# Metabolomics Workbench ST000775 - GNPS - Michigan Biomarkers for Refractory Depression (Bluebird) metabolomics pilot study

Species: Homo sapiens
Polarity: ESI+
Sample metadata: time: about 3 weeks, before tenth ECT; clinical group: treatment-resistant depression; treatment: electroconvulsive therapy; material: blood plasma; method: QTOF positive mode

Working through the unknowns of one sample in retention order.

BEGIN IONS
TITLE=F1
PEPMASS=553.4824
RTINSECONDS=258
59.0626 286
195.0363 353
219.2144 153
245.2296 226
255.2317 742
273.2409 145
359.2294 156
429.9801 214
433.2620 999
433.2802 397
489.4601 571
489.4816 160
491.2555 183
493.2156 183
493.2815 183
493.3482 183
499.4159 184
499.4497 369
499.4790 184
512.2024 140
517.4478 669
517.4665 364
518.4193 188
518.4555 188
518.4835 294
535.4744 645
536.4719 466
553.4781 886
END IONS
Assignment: Mass differences fit H2O to 535.4744, 2 H2O to 517.4665.

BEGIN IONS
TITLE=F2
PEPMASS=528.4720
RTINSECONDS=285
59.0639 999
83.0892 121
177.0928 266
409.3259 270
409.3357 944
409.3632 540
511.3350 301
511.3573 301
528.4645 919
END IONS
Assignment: Ion formula probably C30H62N3O4+. This ion alone may not settle the call.

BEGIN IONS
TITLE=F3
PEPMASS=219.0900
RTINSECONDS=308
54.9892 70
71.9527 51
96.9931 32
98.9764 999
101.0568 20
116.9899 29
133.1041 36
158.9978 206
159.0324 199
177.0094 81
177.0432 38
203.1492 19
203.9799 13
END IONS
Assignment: Likely metal adduct ion. (p = 0.71)

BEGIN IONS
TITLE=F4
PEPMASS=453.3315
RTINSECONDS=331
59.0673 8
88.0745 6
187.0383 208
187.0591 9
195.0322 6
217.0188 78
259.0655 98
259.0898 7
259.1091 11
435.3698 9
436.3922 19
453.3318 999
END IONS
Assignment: Ion formula probably C28H46NaO3+. This ion alone may not settle the call.

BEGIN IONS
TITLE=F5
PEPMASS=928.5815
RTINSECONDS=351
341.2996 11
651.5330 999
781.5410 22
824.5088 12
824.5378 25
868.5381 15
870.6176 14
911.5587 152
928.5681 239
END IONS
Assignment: Tentatively the lipid PI 40:6 (C49H83O13P, [M+NH4]+). (p = 0.58)

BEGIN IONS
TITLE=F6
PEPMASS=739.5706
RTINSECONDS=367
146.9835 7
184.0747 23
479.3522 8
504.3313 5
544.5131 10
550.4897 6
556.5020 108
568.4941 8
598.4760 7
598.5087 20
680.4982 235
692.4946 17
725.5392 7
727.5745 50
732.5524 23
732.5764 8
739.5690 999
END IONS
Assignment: Ion C40H81N2NaO6P+, likely [M+Na]+ of C40H81N2O6P; structure open. (p = 0.84).
Peak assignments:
  m/z 680.4982 C37H72NNaO6P+ loss of C3H9N
  m/z 739.5690 precursor

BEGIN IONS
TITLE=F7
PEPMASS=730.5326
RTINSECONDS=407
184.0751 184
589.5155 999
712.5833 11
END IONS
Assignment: Ion formula probably C40H77NO8P+. Class: Glycerophospholipids. (p = 0.82).
Peak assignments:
  m/z 184.0751 C12H10NO+

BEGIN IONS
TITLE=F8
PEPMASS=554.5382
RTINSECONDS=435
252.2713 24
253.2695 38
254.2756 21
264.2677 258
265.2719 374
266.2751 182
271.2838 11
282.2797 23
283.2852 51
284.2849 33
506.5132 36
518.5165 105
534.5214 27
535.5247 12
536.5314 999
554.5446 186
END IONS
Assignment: Ion formula probably C35H70NO3+. The selected precursor is its M+2 isotope peak.

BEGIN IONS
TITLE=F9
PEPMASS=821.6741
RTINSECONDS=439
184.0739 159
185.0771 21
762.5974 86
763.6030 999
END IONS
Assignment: Ion formula probably C45H94N2O8P+. (p = 0.59).
Peak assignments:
  m/z 184.0739 C5H15NO4P+
  m/z 763.6030 C41H84N2O8P+ loss of C4H10

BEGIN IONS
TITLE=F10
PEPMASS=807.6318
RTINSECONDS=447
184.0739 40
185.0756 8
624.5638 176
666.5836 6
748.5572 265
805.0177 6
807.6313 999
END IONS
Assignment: Ion formula C45H89N2NaO6P+; adduct and structure open.

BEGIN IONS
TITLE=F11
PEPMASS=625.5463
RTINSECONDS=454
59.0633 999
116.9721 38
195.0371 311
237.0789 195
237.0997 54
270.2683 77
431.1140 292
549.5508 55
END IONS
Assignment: Ion formula probably C37H73N2O5+. This ion alone may not settle the call.

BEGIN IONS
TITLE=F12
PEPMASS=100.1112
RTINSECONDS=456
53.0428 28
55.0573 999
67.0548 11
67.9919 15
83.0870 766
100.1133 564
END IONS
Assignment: Ion formula probably C6H14N+. This spectrum alone may not be enough to confirm it.

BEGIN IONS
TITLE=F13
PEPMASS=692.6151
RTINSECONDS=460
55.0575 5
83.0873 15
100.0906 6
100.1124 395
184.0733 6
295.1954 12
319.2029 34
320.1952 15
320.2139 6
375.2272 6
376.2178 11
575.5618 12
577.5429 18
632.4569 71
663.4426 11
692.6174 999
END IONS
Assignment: Ion C43H82NO5+, likely [M+H]+ of C43H81NO5; structure open. (p = 0.80).
Peak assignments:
  m/z 100.1124 C6H14N+
  m/z 692.6174 precursor

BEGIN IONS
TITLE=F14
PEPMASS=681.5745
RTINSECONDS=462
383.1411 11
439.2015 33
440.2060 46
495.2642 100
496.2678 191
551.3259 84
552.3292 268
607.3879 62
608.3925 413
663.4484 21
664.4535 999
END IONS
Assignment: Ion formula probably C40H77N2O6+. This spectrum alone may not be enough to confirm it. Some main peaks are unassigned, so the spectrum may be mixed.

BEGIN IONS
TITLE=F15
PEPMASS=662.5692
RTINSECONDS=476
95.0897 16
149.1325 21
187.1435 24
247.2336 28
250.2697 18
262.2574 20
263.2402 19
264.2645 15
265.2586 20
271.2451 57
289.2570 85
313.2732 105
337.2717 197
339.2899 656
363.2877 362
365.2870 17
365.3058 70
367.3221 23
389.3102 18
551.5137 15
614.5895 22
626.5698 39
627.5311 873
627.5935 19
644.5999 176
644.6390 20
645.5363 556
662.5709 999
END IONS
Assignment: Ion formula probably C41H76NO5+. This scan alone may not settle the call.

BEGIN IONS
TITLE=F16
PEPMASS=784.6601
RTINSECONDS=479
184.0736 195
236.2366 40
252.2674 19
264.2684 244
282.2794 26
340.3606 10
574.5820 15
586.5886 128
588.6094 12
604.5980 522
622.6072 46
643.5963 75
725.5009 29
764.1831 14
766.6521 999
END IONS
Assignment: Ion formula C46H90NO8+; adduct and structure open.

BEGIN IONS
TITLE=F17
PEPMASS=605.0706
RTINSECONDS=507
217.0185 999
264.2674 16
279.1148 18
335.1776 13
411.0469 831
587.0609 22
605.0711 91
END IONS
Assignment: Formula candidates: C21H21N2O19+ 0.12.

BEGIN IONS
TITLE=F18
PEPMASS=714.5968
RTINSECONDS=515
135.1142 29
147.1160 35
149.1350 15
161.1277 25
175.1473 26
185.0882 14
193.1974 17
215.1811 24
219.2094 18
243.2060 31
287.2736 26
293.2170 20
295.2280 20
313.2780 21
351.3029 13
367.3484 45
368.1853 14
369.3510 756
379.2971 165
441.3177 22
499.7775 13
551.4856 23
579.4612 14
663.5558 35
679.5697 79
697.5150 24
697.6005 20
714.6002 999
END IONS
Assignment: Ion formula probably C45H80NO5+. This scan alone may not settle the call. (p = 0.74).
Peak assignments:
  m/z 369.3510 C27H45+
  m/z 679.5697 C45H75O4+ loss of H2O + NH3
  m/z 714.6002 precursor

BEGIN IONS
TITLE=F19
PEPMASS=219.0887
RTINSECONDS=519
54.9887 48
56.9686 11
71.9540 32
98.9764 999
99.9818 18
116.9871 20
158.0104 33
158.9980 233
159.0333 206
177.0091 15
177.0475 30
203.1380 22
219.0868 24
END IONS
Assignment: Likely metal adduct ion. (p = 0.71)
